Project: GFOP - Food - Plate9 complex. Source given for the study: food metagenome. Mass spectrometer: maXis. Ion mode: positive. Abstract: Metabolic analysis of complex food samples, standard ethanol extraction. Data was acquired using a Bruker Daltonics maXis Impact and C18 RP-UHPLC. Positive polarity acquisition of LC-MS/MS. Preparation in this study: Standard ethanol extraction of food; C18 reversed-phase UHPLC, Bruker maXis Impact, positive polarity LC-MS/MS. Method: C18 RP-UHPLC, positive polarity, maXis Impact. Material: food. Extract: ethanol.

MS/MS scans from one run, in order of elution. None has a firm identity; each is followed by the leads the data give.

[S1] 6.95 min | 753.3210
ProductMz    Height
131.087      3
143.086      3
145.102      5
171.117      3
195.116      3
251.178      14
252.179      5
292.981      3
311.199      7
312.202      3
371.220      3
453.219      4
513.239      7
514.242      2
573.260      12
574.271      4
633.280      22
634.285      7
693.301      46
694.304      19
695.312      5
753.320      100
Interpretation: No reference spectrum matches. Formula: undetermined. Mass differences fit C2H4O2 to 693.301, C6H12O6 to 573.260. By mass alone: 131.087 C10H11+.

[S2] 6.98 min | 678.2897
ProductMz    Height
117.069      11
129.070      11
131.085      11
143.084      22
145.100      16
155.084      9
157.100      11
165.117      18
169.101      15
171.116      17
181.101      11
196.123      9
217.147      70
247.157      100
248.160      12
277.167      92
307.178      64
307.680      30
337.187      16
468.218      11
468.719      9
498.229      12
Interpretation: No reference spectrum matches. Tentative formulas, best first: C35H45NNaO11+ (94% of fragment height). Mass differences fit C6H12O6 to 498.229.

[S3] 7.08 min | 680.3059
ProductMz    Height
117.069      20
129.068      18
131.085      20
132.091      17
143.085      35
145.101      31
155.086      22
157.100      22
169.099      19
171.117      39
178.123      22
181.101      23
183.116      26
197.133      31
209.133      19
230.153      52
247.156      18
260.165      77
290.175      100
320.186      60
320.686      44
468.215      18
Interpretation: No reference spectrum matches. Tentative formulas, best first: C35H47NNaO11+ (94% of fragment height).

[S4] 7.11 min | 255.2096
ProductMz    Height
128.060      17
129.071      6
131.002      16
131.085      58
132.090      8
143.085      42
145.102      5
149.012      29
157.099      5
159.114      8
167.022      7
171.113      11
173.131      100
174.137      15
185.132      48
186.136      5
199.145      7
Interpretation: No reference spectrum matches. Tentative formulas, best first: C14H27N2O2+ (65% of fragment height). By mass alone: 129.071 C10H9+.

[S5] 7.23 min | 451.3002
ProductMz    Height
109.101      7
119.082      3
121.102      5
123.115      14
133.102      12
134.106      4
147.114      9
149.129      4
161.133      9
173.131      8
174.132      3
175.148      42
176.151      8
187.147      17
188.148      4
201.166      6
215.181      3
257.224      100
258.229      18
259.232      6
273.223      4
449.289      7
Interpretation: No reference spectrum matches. Tentative formulas, best first: C25H43N2O3S+ (94% of fragment height).

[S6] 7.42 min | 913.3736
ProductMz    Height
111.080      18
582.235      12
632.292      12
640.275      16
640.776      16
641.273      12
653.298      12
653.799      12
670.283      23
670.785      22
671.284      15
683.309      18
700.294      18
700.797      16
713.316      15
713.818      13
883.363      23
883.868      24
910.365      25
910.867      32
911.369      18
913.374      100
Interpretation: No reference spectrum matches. Formula: undetermined. Mass differences fit CH2O to 883.363.

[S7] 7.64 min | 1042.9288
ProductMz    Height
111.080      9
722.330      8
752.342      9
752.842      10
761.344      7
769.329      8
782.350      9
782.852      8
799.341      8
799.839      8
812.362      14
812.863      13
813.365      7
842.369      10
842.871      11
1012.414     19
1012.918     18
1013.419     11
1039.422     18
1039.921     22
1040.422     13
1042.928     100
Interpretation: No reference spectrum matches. Formula: undetermined. Mass differences fit CH2O to 1012.918.

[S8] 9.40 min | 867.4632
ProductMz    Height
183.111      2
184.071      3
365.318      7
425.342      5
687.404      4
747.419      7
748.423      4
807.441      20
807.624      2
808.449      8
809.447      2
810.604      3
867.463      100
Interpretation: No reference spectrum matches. Formula: undetermined. Mass differences fit C2H4O2 to 807.441, C6H12O6 to 687.404.
